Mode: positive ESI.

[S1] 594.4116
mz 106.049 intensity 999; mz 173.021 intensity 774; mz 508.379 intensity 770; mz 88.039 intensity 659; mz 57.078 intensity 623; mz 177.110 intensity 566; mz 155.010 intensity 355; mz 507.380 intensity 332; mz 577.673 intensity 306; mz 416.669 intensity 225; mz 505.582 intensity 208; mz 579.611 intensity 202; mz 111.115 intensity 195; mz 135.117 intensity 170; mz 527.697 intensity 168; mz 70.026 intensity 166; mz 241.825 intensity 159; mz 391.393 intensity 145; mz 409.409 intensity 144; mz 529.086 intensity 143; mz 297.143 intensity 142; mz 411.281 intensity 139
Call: Ion formula probably C30H61NO8P+. Retention time: 907 s.

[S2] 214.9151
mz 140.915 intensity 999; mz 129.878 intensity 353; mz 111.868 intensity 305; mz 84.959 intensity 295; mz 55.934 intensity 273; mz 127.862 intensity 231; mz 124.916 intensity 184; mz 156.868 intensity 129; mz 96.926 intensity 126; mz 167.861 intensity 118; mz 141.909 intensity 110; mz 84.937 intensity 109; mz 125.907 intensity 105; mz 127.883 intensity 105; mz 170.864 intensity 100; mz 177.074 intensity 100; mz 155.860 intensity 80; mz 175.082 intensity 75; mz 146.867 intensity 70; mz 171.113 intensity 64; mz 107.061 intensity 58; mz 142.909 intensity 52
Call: Likely inorganic or metal-containing ion. Retention time: 906 s.

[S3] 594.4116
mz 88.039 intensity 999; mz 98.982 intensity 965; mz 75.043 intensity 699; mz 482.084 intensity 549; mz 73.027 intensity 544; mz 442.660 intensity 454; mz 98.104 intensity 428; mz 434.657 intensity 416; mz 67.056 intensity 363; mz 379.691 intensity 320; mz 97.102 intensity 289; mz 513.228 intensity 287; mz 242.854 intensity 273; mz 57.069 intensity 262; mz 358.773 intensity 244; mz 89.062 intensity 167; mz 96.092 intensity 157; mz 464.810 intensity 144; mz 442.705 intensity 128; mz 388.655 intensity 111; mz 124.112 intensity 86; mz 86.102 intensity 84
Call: Ion formula probably C30H61NO8P+. A better scan would help confirm this. Some main peaks are unassigned, so the spectrum may be mixed. Retention time: 907 s.

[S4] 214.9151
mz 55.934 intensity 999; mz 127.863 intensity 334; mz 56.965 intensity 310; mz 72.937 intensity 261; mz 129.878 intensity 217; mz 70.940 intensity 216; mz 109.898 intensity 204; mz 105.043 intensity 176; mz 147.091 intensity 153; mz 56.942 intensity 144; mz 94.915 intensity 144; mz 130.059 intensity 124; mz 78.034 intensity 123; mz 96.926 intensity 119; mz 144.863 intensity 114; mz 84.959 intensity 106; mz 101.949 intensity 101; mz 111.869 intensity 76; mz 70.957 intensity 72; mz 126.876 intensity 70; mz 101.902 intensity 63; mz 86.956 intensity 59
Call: Likely inorganic or metal-containing ion. Retention time: 906 s.

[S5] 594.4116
mz 57.033 intensity 999 [C3H5O+]; mz 95.085 intensity 880 [C7H11+]; mz 98.982 intensity 864; mz 55.054 intensity 675 [C4H7+]; mz 88.039 intensity 609; mz 102.067 intensity 557; mz 67.054 intensity 545 [C5H7+]; mz 83.084 intensity 441; mz 70.027 intensity 380; mz 529.518 intensity 323; mz 167.082 intensity 276 [C6H16O3P+]; mz 57.070 intensity 260 [C4H9+]; mz 118.973 intensity 229; mz 303.854 intensity 178; mz 378.744 intensity 150; mz 258.831 intensity 142; mz 81.071 intensity 101; mz 73.066 intensity 99 [C4H9O+]; mz 84.090 intensity 78; mz 303.969 intensity 74; mz 269.959 intensity 63; mz 85.103 intensity 60
Call: Ion formula probably C30H61NO8P+. A better scan would help confirm this. Retention time: 906 s.

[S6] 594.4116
mz 57.070 intensity 999 [C4H9+]; mz 59.050 intensity 497 [C3H7O+]; mz 60.044 intensity 485; mz 98.984 intensity 473 [H4O4P+]; mz 80.050 intensity 470; mz 67.054 intensity 260 [C5H7+]; mz 373.679 intensity 248; mz 67.015 intensity 228; mz 84.080 intensity 212; mz 88.038 intensity 206; mz 84.089 intensity 203; mz 141.115 intensity 200; mz 100.112 intensity 163; mz 517.213 intensity 163; mz 497.603 intensity 157; mz 469.965 intensity 154; mz 75.044 intensity 142 [C3H7O2+]; mz 449.237 intensity 135; mz 109.101 intensity 132 [C8H13+]; mz 55.054 intensity 130 [C4H7+]; mz 324.805 intensity 128; mz 491.698 intensity 124
Call: Ion formula probably C30H61NO8P+. A better scan would help confirm this. Retention time: 904 s.

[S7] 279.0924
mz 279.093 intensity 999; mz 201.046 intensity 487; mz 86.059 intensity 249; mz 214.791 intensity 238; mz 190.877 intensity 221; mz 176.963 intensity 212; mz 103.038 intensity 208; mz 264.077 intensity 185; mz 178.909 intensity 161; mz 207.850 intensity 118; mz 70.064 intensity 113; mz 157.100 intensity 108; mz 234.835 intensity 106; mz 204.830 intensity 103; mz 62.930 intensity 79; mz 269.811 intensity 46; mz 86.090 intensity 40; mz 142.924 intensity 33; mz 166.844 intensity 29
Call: Low-mass fragments fit 70.064 C4H8N+. Formula: undetermined. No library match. Retention time: 907 s.

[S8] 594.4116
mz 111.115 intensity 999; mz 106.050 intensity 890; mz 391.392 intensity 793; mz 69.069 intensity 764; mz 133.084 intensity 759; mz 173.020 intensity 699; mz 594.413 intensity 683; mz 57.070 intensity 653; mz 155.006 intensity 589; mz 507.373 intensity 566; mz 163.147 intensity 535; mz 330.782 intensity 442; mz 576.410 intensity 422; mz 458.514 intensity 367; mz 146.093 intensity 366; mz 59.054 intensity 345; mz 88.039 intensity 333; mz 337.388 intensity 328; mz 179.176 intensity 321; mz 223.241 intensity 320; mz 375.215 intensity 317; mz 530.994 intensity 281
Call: Ion formula probably C30H61NO8P+. A better scan would help confirm this. Retention time: 903 s.

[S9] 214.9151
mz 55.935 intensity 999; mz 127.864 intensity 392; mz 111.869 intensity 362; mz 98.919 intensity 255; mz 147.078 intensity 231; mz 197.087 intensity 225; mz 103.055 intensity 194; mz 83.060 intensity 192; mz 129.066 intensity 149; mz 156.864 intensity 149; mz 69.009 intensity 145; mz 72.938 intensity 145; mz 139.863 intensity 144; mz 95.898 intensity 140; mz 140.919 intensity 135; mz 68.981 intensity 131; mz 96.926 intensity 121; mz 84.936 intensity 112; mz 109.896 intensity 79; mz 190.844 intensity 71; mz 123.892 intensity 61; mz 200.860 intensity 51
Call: Likely inorganic or metal-containing ion. Retention time: 906 s.

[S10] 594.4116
mz 106.049 intensity 999; mz 173.020 intensity 438 [C3H10O6P+]; mz 508.378 intensity 427 [C26H55NO6P+ loss of C4H6O2]; mz 97.100 intensity 365 [C7H13+]; mz 71.085 intensity 362 [C5H11+]; mz 89.059 intensity 233; mz 98.984 intensity 154 [H4O4P+]; mz 507.373 intensity 148; mz 155.010 intensity 147 [C3H8O5P+]; mz 439.164 intensity 135; mz 460.928 intensity 130; mz 409.403 intensity 129 [C27H53O2+]; mz 195.174 intensity 121 [C13H23O+]; mz 373.383 intensity 111 [C27H49+]; mz 83.086 intensity 109 [C6H11+]; mz 550.667 intensity 106; mz 371.228 intensity 106; mz 451.710 intensity 95; mz 88.038 intensity 88; mz 588.650 intensity 84; mz 75.045 intensity 73 [C3H7O2+]; mz 415.826 intensity 67
Call: Ion formula probably C30H61NO8P+. Retention time: 904 s.

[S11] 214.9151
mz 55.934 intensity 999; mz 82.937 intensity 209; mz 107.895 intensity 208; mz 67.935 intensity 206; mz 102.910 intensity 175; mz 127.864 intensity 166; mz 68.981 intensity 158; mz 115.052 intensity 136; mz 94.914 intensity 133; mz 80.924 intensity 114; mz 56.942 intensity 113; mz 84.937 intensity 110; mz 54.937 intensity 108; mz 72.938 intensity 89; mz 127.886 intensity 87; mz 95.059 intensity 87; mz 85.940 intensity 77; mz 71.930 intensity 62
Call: Likely inorganic or metal-containing ion. Retention time: 906 s.

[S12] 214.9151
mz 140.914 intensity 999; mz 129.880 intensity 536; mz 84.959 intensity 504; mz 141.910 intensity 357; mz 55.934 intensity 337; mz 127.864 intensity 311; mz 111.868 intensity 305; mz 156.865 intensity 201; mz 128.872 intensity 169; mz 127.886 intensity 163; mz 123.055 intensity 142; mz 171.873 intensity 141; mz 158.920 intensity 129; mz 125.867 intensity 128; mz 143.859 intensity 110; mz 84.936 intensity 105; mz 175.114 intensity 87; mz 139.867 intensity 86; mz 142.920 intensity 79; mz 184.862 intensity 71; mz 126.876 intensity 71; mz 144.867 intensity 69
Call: Likely inorganic or metal-containing ion. Retention time: 906 s.

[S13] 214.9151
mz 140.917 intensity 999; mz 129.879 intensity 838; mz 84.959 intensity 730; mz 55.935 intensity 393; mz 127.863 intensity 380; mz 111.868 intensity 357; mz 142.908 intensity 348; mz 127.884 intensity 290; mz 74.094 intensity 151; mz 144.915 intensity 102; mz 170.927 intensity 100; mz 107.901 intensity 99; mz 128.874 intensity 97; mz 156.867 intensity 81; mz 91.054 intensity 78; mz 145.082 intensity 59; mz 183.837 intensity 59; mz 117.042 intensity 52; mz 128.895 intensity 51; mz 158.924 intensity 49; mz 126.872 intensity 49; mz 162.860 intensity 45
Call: Likely inorganic or metal-containing ion. Retention time: 904 s.

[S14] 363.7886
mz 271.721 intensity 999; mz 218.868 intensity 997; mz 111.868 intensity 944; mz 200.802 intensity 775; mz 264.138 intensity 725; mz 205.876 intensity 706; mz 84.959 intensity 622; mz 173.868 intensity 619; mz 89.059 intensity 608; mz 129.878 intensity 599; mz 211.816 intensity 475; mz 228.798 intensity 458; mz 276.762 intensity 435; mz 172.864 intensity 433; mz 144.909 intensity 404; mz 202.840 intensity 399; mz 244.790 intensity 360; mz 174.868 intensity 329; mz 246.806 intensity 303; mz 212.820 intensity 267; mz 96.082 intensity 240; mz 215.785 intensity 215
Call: Likely inorganic or metal-containing ion. Retention time: 905 s.

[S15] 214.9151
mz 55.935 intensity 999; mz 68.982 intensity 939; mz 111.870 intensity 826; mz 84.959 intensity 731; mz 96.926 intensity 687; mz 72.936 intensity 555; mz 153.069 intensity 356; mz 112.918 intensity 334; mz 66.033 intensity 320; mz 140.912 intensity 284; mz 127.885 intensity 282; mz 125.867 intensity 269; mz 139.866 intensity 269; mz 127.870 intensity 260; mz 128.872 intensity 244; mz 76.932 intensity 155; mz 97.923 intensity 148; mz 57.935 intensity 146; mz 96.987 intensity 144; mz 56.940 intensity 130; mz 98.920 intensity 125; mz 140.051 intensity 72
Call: Likely inorganic or metal-containing ion. Retention time: 904 s.

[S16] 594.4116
mz 98.984 intensity 999 [H4O4P+]; mz 83.085 intensity 689 [C6H11+]; mz 55.054 intensity 650 [C4H7+]; mz 88.039 intensity 576; mz 60.044 intensity 445; mz 75.043 intensity 279; mz 81.071 intensity 271; mz 59.050 intensity 244 [C3H7O+]; mz 142.937 intensity 232; mz 155.008 intensity 226; mz 355.801 intensity 208; mz 70.029 intensity 173; mz 291.889 intensity 162; mz 57.071 intensity 157 [C4H9+]; mz 57.035 intensity 148; mz 384.679 intensity 142; mz 284.775 intensity 93; mz 381.685 intensity 81; mz 107.013 intensity 69; mz 414.954 intensity 65; mz 274.799 intensity 41
Call: Ion formula probably C30H61NO8P+. A better scan would help confirm this. Retention time: 904 s.

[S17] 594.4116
mz 70.028 intensity 999 [C3H4NO+]; mz 60.044 intensity 913 [C2H6NO+]; mz 98.984 intensity 677 [H4O4P+]; mz 58.072 intensity 587; mz 69.069 intensity 582 [C5H9+]; mz 107.051 intensity 454; mz 57.070 intensity 383 [C4H9+]; mz 88.040 intensity 381 [C3H6NO2+]; mz 338.780 intensity 353; mz 245.789 intensity 311; mz 97.101 intensity 299 [C7H13+]; mz 109.100 intensity 299; mz 70.070 intensity 251; mz 332.706 intensity 173; mz 401.738 intensity 115; mz 399.722 intensity 103; mz 142.937 intensity 101; mz 354.697 intensity 99; mz 247.806 intensity 94; mz 299.759 intensity 89; mz 193.135 intensity 80; mz 269.788 intensity 75
Call: Ion formula probably C30H61NO8P+. Retention time: 904 s.

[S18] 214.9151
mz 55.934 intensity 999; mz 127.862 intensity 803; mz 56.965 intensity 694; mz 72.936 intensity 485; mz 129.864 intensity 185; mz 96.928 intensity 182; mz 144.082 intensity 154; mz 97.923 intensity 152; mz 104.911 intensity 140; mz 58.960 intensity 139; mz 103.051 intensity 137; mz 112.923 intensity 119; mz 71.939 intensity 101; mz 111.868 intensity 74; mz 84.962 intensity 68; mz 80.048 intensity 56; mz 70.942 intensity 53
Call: Likely inorganic or metal-containing ion. Retention time: 905 s.

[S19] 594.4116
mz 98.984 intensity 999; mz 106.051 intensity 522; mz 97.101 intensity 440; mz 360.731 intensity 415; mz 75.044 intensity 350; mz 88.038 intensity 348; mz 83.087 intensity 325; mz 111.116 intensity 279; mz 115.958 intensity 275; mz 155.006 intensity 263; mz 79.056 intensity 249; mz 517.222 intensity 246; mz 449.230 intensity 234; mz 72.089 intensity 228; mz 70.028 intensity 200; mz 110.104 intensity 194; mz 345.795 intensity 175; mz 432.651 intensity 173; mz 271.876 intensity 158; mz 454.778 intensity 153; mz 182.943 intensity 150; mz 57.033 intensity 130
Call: Ion formula probably C30H61NO8P+. Retention time: 906 s.

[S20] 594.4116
mz 88.039 intensity 999; mz 69.070 intensity 719 [C5H9+]; mz 97.101 intensity 575 [C7H13+]; mz 83.087 intensity 473; mz 85.065 intensity 467 [C5H9O+]; mz 104.106 intensity 375; mz 60.044 intensity 335; mz 89.059 intensity 270; mz 328.693 intensity 237; mz 345.723 intensity 208; mz 442.185 intensity 184; mz 263.274 intensity 183 [C19H35+]; mz 333.346 intensity 180; mz 71.086 intensity 173 [C5H11+]; mz 155.010 intensity 170 [C3H8O5P+]; mz 98.982 intensity 155; mz 385.671 intensity 137; mz 121.100 intensity 136 [C9H13+]; mz 57.033 intensity 114 [C3H5O+]; mz 311.314 intensity 111; mz 317.790 intensity 102; mz 85.099 intensity 91
Call: Ion formula probably C30H61NO8P+. Retention time: 904 s.

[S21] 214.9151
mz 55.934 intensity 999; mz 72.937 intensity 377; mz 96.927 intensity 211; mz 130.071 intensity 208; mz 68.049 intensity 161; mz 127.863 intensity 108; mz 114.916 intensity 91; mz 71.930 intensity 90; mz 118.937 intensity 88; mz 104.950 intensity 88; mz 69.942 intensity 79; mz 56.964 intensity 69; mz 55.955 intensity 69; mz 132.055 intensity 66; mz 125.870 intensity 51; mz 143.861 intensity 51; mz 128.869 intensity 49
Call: Likely inorganic or metal-containing ion. Retention time: 907 s.

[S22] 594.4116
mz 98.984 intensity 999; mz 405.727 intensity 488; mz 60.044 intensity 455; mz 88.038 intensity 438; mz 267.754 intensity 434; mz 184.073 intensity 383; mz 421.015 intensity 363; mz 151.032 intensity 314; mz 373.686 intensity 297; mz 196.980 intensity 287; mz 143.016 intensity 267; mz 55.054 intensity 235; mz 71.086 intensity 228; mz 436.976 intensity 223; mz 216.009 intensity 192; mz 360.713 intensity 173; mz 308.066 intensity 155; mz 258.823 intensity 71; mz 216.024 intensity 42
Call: Probably PC 22:0, C30H60NO8P, as [M+H]+. Retention time: 907 s.

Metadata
Organism or sample type: Tunicata
Acquired on: 6545 Q-TOF LC/MS
Preparation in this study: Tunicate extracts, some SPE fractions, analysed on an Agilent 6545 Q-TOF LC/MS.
Sample: material: tunicate; method: Agilent 6545 Q-TOF LC/MS
Project: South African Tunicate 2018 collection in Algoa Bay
